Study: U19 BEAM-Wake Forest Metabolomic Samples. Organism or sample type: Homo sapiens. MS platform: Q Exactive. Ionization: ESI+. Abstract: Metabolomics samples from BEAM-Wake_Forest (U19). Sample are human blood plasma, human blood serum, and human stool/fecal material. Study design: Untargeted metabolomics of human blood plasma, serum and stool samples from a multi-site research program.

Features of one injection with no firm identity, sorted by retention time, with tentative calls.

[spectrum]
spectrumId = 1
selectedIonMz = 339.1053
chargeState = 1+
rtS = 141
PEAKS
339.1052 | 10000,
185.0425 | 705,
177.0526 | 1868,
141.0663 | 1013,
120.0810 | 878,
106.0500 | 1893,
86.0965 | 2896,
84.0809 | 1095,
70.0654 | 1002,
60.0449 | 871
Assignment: Mass differences fit C6H10O5 to 177.0526. Small ions: 141.0663 C6H9N2O2+, 120.0810 C8H10N+, 106.0500 C3H8NO3+, 86.0965 C5H12N+, 84.0809 C5H10N+, 70.0654 C4H8N+, 60.0449 C2H6NO+. Possible markers: 120.0810 (phenylalanine immonium), 86.0965 (leucine or isoleucine immonium), 84.0809 (lysine or pipecolate immonium). No confident formula. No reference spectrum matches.

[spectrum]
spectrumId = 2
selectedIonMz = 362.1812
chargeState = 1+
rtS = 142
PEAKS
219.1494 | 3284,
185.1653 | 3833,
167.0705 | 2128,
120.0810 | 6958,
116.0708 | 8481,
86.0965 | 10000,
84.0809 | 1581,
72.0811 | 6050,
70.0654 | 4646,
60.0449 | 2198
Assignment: Fragment formulas: 120.0810 C8H10N+, 116.0708 C5H10NO2+, 86.0965 C5H12N+, 72.0811 C4H10N+, 70.0654 C4H8N+, 60.0449 C2H6NO+. Tentative composition C16H28NO8+.

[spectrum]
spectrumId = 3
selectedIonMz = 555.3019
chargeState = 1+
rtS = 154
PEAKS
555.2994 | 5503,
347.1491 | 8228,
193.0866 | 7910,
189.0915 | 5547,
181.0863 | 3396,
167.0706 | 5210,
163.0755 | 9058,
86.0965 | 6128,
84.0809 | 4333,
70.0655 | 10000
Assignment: Small ions: 167.0706 C9H11O3+, 86.0965 C5H12N+, 84.0809 C5H10N+, 70.0655 C4H8N+. Possible markers: 86.0965 (leucine or isoleucine immonium), 84.0809 (lysine or pipecolate immonium), 70.0655 (proline immonium). Ranked ion formulas (unconfirmed): C26H43N4O9+ (96% of fragment height). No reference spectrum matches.

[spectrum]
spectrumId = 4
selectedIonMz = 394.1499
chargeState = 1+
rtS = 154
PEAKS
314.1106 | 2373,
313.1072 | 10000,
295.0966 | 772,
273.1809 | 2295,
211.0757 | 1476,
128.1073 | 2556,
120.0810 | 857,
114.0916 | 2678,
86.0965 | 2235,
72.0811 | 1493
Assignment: Fragments: 313.1072 C18H17O5+, 295.0966 C18H15O4+, 211.0757 C14H11O2+. Tentative composition C19H24NO8+.

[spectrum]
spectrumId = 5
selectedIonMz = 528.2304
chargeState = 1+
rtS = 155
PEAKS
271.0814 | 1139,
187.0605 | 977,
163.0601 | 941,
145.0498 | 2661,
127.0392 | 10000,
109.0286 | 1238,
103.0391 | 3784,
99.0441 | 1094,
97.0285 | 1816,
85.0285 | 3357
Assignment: Small ions: 163.0601 C6H11O5+, 145.0498 C6H9O4+, 127.0392 C6H7O3+, 109.0286 C6H5O2+, 103.0391 C4H7O3+, 99.0441 C5H7O2+, 97.0285 C5H5O2+, 85.0285 C4H5O2+. No confident formula. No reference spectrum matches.

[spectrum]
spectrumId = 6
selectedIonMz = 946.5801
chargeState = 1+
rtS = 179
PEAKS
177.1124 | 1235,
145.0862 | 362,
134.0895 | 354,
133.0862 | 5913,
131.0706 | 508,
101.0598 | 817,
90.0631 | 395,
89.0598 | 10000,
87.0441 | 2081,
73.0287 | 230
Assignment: Peaks explained: 177.1124 C8H17O4+, 133.0862 C6H13O3+, 131.0706 C6H11O3+, 101.0598 C5H9O2+, 89.0598 C4H9O2+, 87.0441 C4H7O2+. Ion C41H88NO22+, likely [M+NH4]+ of C41H84O22; structure open.

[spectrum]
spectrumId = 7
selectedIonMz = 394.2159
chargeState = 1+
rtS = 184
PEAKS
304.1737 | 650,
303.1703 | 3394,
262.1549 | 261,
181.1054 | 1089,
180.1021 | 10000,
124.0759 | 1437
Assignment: Ranked ion formulas (unconfirmed): C20H32N3O3S+ (87% of fragment height). The first would be C20H31N3O3S as [M+H]+. Assuming C20H32N3O3S+: fragments: 303.1703 C17H23N2O3+, 180.1021 C10H14NO2+, 124.0759 C7H10NO+. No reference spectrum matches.

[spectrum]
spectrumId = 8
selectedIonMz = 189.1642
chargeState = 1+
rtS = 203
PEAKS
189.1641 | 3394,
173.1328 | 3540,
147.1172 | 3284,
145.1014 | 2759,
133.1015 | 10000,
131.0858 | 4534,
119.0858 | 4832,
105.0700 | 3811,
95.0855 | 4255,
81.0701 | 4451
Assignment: Mass differences fit C3H6 to 147.1172, C4H8 to 133.1015. Main product ions: 133.1015 C10H13+, 119.0858 C9H11+. Tentative composition C14H21+.
